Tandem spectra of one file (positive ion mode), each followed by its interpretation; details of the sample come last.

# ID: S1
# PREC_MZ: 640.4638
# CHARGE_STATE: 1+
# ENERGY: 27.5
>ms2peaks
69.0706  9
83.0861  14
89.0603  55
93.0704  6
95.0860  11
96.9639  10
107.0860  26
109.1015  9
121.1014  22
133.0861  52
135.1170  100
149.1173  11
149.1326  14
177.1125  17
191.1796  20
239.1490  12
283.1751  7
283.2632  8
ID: Tentative composition C32H66NO11+. This spectrum alone may not be enough to confirm it. Estimated probability 0.79. tR 11.2 min.
Peak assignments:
  69.0706 = C5H9+
  83.0861 = C6H11+
  89.0603 = C4H9O2+
  93.0704 = C7H9+
  95.0860 = C7H11+
  107.0860 = C8H11+
  109.1015 = C8H13+
  133.0861 = C6H13O3+
  149.1173 = C7H17O3+
  149.1326 = C11H17+
  177.1125 = C8H17O4+
  191.1796 = C14H23+
  239.1490 = C10H23O6+

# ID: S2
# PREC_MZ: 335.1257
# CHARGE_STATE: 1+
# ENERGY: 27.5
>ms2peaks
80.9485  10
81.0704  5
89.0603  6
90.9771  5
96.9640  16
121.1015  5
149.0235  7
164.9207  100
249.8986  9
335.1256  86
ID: Composition C19H20NaO4+; not identified further. This ion alone may not settle the call. Some main peaks are unassigned, so the spectrum may be mixed. tR 11.2 min.

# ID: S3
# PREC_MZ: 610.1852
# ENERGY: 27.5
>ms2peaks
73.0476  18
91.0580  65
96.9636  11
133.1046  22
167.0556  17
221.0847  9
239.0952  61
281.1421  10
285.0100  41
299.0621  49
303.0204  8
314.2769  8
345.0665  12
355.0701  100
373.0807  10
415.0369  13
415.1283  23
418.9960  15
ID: Likely siloxane background ion. Estimated probability 0.95. tR 11.3 min.

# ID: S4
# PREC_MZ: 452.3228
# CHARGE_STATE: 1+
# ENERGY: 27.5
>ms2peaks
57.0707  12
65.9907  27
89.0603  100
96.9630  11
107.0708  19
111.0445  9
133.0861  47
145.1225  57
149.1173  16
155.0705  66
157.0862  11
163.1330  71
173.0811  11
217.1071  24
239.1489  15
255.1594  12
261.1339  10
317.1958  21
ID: Likely Bis[2-(2-butoxyethoxy)ethyl] hexandioate, CCCCOCCOCCOC(=O)CCCCC(=O)OCCOCCOCCCC (C22H42O8, [M+NH4]+). Estimated probability 0.72. tR 11.3 min.
Structure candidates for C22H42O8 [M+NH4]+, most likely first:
  Bis[2-(2-butoxyethoxy)ethyl] hexandioate, CCCCOCCOCCOC(=O)CCCCC(=O)OCCOCCOCCCC, p=72%
  something else, p=28%
Peak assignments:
  57.0707 = C4H9+
  89.0603 = C4H9O2+
  107.0708 = C4H11O3+
  111.0445 = C6H7O2+
  133.0861 = C6H13O3+
  145.1225 = C8H17O2+
  149.1173 = C7H17O3+
  155.0705 = C8H11O3+
  157.0862 = C8H13O3+
  163.1330 = C8H19O3+
  173.0811 = C8H13O4+
  217.1071 = C10H17O5+
  239.1489 = C10H23O6+

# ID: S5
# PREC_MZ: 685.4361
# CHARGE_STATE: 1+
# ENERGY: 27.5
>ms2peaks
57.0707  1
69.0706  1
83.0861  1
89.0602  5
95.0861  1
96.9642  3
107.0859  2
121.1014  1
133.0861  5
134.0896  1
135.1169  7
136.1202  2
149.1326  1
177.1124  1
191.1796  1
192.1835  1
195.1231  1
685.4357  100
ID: Composition C42H63NaO4P+; not identified further. This ion alone may not settle the call. tR 11.2 min.

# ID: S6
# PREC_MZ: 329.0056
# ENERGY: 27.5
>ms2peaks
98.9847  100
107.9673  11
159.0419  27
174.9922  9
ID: Tentative composition C9H19Cl3O4P+. Likely class: Organic phosphoric acids and derivatives. What was isolated is the M+2 isotope of that ion. Estimated probability 0.86. tR 11.3 min.

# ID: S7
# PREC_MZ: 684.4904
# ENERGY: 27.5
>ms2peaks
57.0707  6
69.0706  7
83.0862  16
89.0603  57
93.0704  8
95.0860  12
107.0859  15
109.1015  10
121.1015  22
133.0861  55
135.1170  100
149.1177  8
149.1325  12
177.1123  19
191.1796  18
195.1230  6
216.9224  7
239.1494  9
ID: C34H70NO12+; most likely C34H66O12 as [M+NH4]+. No structure assigned. Estimated probability 0.70. tR 11.3 min.
Structure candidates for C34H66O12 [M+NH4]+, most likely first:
  CC(C)CC(C)(C#CC(C)(CC(C)C)OCCOCCOCCOCCOCCO)OCCOCCOCCOCCOCCO, p=35%
  something else, p=65%
Peak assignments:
  57.0707 = C4H9+
  69.0706 = C5H9+
  83.0862 = C6H11+
  89.0603 = C4H9O2+
  93.0704 = C7H9+
  95.0860 = C7H11+
  107.0859 = C8H11+
  109.1015 = C8H13+
  133.0861 = C6H13O3+
  149.1177 = C7H17O3+
  149.1325 = C11H17+
  177.1123 = C8H17O4+
  191.1796 = C14H23+
  195.1230 = C8H19O5+
  239.1494 = C10H23O6+

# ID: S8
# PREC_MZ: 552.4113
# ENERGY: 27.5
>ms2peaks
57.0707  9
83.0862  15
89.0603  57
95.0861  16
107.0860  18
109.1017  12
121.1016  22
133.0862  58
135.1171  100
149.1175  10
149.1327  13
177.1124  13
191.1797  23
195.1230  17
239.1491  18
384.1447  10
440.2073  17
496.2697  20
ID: Tentative composition C28H58NO9+. Estimated probability 0.64. tR 11.3 min.
Peak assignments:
  57.0707 = C4H9+
  83.0862 = C6H11+
  89.0603 = C4H9O2+
  95.0861 = C7H11+
  107.0860 = C8H11+
  109.1017 = C8H13+
  133.0862 = C6H13O3+
  149.1175 = C7H17O3+
  149.1327 = C11H17+
  177.1124 = C8H17O4+
  191.1797 = C14H23+
  195.1230 = C8H19O5+
  239.1491 = C10H23O6+

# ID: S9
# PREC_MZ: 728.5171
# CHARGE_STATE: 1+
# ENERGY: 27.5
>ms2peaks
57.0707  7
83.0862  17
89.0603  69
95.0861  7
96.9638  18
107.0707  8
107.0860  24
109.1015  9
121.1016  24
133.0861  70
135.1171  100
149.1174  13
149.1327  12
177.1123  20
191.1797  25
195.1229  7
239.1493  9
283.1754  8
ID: Tentative composition C36H74NO13+. This spectrum alone may not be enough to confirm it. Estimated probability 0.81. tR 11.3 min.
Structure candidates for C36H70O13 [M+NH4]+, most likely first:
  CCCCCCCCCC(=O)OCCOCCOCCOCCOCCOCCOCCOCCOCCOCCOC(=O)CCCCC, p=12%
  CCCCC(CC)C(=O)OCCOCCOCCOCCOCCOCCOCCOCCOCCOCCOC(=O)C(CC)CCCC, p=8%
  CCCCCCCC(=O)OCCOCCOCCOCCOCCOCCOCCOCCOCCOCCOC(=O)C(CC)CCCC, p=4%
  something else, p=76%
Peak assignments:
  57.0707 = C4H9+
  83.0862 = C6H11+
  89.0603 = C4H9O2+
  95.0861 = C7H11+
  107.0707 = C4H11O3+
  107.0860 = C8H11+
  109.1015 = C8H13+
  133.0861 = C6H13O3+
  149.1174 = C7H17O3+
  149.1327 = C11H17+
  177.1123 = C8H17O4+
  191.1797 = C14H23+
  195.1229 = C8H19O5+
  239.1493 = C10H23O6+
  283.1754 = C12H27O7+

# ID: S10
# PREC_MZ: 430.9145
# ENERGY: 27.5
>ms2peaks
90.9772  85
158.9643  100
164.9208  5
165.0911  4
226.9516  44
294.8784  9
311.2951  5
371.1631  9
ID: Probably not a sample metabolite as such: salt cluster ion, C6H6O12Na7+. Estimated probability 0.84. tR 11.3 min.

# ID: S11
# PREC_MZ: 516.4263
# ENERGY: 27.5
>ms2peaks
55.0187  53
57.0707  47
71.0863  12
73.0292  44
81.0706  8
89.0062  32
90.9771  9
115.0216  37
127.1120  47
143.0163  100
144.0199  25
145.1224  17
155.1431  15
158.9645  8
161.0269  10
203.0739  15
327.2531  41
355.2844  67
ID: Composition C29H58NO6+; not identified further. tR 11.2 min.

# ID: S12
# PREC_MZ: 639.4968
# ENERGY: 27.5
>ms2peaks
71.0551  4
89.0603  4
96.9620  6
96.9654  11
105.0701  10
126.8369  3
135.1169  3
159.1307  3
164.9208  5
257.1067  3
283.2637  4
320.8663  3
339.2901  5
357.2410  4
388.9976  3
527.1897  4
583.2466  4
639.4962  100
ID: Tentative composition C39H68NaO5+. A better scan would help confirm this. tR 11.3 min.

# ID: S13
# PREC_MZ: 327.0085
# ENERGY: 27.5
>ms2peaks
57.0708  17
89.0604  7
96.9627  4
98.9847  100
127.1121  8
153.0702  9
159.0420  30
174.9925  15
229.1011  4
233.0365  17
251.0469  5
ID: Tentative composition C9H19Cl3O4P+. The spectrum may be mixed. tR 11.3 min.

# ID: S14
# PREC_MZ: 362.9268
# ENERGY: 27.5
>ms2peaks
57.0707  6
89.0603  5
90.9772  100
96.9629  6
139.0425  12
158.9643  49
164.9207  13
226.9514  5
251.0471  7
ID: Probably not a sample metabolite as such: salt cluster ion, C5H5O10Na6+. Estimated probability 0.94. tR 11.3 min.

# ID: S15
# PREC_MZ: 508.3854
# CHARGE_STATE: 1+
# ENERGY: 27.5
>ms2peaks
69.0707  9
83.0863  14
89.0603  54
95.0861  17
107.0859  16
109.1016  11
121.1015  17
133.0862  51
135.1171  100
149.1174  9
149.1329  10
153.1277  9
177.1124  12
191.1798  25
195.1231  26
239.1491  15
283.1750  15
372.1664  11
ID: C26H54NO8+; most likely C26H50O8 as [M+NH4]+. No structure assigned. Estimated probability 0.77. tR 11.3 min.
Peak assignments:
  69.0707 = C5H9+
  83.0863 = C6H11+
  89.0603 = C4H9O2+
  95.0861 = C7H11+
  107.0859 = C8H11+
  109.1016 = C8H13+
  133.0862 = C6H13O3+
  149.1174 = C7H17O3+
  149.1329 = C11H17+
  153.1277 = C10H17O+
  177.1124 = C8H17O4+
  191.1798 = C14H23+
  195.1231 = C8H19O5+
  239.1491 = C10H23O6+

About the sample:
Source: Homo sapiens
Mass spectrometer: Thermo Q Exactive Orbitrap
Clinical group: healthy
Extract: hexane phase (neutral lipids)
Material: adipose tissue
Run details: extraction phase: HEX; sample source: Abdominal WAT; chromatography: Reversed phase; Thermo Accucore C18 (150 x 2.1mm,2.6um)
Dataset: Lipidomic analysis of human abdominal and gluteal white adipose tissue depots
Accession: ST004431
